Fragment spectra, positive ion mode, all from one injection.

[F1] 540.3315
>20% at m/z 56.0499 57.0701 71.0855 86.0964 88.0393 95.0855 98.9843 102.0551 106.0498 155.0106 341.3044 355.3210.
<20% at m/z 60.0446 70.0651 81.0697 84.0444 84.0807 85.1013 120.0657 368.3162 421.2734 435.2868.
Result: Probably LPS 19:0, C25H50NO9P, as [M+H]+. (p = 0.89). Observed at 5.8 min.
Assigned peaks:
435.2868: C22H44O6P+
368.3162: C22H42NO3+
355.3210: C22H43O3+
341.3044: C21H41O3+
155.0106: C3H8O5P+
120.0657: C4H10NO3+
106.0498: C3H8NO3+
102.0551: C4H8NO2+
98.9843: H4O4P+
95.0855: C7H11+
88.0393: C3H6NO2+
86.0964: C5H12N+
85.1013: C6H13+
84.0807: C5H10N+
84.0444: C4H6NO+
81.0697: C6H9+
71.0855: C5H11+
70.0651: C4H8N+
60.0446: C2H6NO+
57.0701: C4H9+
56.0499: C3H6N+

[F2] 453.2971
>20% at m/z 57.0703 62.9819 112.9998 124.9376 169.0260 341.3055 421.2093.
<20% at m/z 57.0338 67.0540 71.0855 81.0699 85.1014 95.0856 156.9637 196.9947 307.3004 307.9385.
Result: [M+H]+ of C22H45O7P; a weak lead is CCCCCCCCCCCCCCCCCC(=O)OCC(O)COP(=O)(O)OC or something close to it. Likely class: Glycerophospholipids. (p = 0.62). Observed at 4.7 min.
Possible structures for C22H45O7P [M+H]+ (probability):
CCCCCCCCCCCCCCCCCC(=O)OCC(O)COP(=O)(O)OC 62%
CCCCCCCCCCCCCCCCCC(=O)OC(CO)COP(=O)(O)OC (in silico) 3%
not listed 35%
Assigned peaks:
341.3055: C21H41O3+
169.0260: C4H10O5P+
112.9998: CH6O4P+
95.0856: C7H11+
85.1014: C6H13+
81.0699: C6H9+
71.0855: C5H11+
57.0703: C4H9+
57.0338: C3H5O+

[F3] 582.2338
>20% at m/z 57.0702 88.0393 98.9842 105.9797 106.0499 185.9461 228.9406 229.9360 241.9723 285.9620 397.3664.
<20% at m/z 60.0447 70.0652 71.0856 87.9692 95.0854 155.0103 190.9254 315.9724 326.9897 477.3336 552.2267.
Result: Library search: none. Formula: undetermined. Fragments with one fitting formula: 106.0499 C3H8NO3+, 95.0854 C7H11+, 88.0393 C3H6NO2+, 71.0856 C5H11+, 70.0652 C4H8N+, 60.0447 C2H6NO+, 57.0702 C4H9+. Observed at 5.8 min.

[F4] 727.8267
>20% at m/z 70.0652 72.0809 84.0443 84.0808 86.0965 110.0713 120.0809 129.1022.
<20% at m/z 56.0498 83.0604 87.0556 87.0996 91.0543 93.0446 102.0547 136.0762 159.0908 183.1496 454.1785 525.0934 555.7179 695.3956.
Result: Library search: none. Formula: undetermined. Fragments with one fitting formula: 136.0762 C8H10NO+, 129.1022 C6H13N2O+, 120.0809 C8H10N+, 110.0713 C5H8N3+, 91.0543 C7H7+, 86.0965 C5H12N+, 84.0808 C5H10N+, 84.0443 C4H6NO+, 83.0604 C4H7N2+, 72.0809 C4H10N+, 70.0652 C4H8N+, 56.0498 C3H6N+. Often a marker: 120.0809 (phenylalanine immonium), 110.0713 (histidine immonium), 86.0965 (leucine or isoleucine immonium); isomers are possible. Observed at 6.2 min.

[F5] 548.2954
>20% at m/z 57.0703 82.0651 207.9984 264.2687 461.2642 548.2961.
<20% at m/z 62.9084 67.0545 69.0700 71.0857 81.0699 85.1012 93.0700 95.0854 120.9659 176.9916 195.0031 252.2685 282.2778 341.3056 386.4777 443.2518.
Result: Probably LPS 18:0, C24H48NO9P, as [M+Na]+. (p = 0.87). Observed at 4.4 min.
Assigned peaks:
548.2961: C24H48NNaO9P+ (precursor)
461.2642: C21H43NaO7P+ (C3H5NO2 lost)
341.3056: C21H41O3+
264.2687: C18H34N+
207.9984: C3H8NNaO6P+
195.0031: C3H9NaO6P+
176.9916: C3H7NaO5P+
95.0854: C7H11+
93.0700: C7H9+
85.1012: C6H13+
82.0651: C5H8N+
81.0699: C6H9+
71.0857: C5H11+
69.0700: C5H9+
67.0545: C5H7+
57.0703: C4H9+

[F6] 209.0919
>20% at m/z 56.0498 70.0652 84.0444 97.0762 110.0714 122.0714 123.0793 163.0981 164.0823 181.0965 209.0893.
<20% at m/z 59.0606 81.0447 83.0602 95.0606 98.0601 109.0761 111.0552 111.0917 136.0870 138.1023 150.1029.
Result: Tentative composition C10H13N2O3+. (p = 0.79). Observed at 5.2 min.
Assigned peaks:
181.0965: C9H13N2O2+ (CO lost)
111.0917: C6H11N2+ (C4H2O3 lost)
111.0552: C5H7N2O+ (C5H6O2 lost)
109.0761: C6H9N2+
98.0601: C5H8NO+
97.0762: C5H9N2+
95.0606: C5H7N2+
84.0444: C4H6NO+
83.0602: C4H7N2+
81.0447: C4H5N2+
70.0652: C4H8N+
59.0606: C2H7N2+
56.0498: C3H6N+

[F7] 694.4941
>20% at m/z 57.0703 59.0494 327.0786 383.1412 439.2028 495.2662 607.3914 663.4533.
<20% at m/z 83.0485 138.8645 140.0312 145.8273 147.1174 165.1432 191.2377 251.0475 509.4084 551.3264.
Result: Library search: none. Formula: undetermined. Losses from the precursor: CH5N to 663.4533. Fragments with one fitting formula: 59.0494 C3H7O+, 57.0703 C4H9+. Observed at 4.8 min.

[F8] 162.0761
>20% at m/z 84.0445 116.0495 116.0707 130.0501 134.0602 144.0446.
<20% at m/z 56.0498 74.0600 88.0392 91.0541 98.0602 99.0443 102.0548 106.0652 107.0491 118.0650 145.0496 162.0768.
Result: Tentatively Glutamic acid gamma methyl ester, COC(=O)CCC(N)C(=O)O (C6H11NO4, [M+H]+). Likely class: Carboxylic acids and derivatives. (p = 0.65). Observed at 5.8 min.
Possible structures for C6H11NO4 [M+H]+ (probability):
Glutamic acid gamma methyl ester, COC(=O)CCC(N)C(=O)O 65%
not listed 35%
Assigned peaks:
162.0768: C6H12NO4+ (precursor)
130.0501: C5H8NO3+ (CH4O lost)
116.0707: C5H10NO2+ (CH2O2 lost)
84.0445: C4H6NO+ (C2H6O3 lost)
56.0498: C3H6N+

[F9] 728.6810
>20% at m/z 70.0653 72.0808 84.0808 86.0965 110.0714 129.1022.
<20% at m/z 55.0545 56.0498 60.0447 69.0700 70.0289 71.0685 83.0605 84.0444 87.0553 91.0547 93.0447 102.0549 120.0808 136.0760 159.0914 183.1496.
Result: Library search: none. Formula: undetermined. Fragments with one fitting formula: 159.0914 C10H11N2+, 136.0760 C8H10NO+, 129.1022 C6H13N2O+, 120.0808 C8H10N+, 110.0714 C5H8N3+, 102.0549 C4H8NO2+, 93.0447 C5H5N2+, 91.0547 C7H7+, 87.0553 C3H7N2O+, 86.0965 C5H12N+, 84.0808 C5H10N+, 84.0444 C4H6NO+, 83.0605 C4H7N2+, 72.0808 C4H10N+, 70.0653 C4H8N+, 70.0289 C3H4NO+, 69.0700 C5H9+, 60.0447 C2H6NO+, 56.0498 C3H6N+. Often a marker: 136.0760 (tyrosine immonium), 110.0714 (histidine immonium), 86.0965 (leucine or isoleucine immonium); isomers are possible. Observed at 6.1 min.

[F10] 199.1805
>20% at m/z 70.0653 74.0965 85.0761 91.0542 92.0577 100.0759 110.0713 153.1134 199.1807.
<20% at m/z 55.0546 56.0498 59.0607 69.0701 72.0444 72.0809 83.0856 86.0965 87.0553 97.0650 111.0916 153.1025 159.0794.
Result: Tentative composition C11H23N2O+. (p = 0.53). Observed at 5.4 min.
Assigned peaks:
199.1807: C11H23N2O+ (precursor)
111.0916: C6H11N2+ (C5H12O lost)
100.0759: C5H10NO+ (C6H13N lost)
97.0650: C6H9O+
91.0542: C7H7+
87.0553: C3H7N2O+
86.0965: C5H12N+
85.0761: C4H9N2+
83.0856: C6H11+
74.0965: C4H12N+
72.0809: C4H10N+
72.0444: C3H6NO+
70.0653: C4H8N+
69.0701: C5H9+
56.0498: C3H6N+
55.0546: C4H7+

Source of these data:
Organism or sample type: Mus musculus
Mass spectrometer: Q Exactive
Health: healthy
Method: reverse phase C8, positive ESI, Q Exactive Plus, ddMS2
Time: 89 days post infection
Treatment: uninfected control
Material: cecum tissue
Data set: Mice GIMap Large-Intestine Positive
Repository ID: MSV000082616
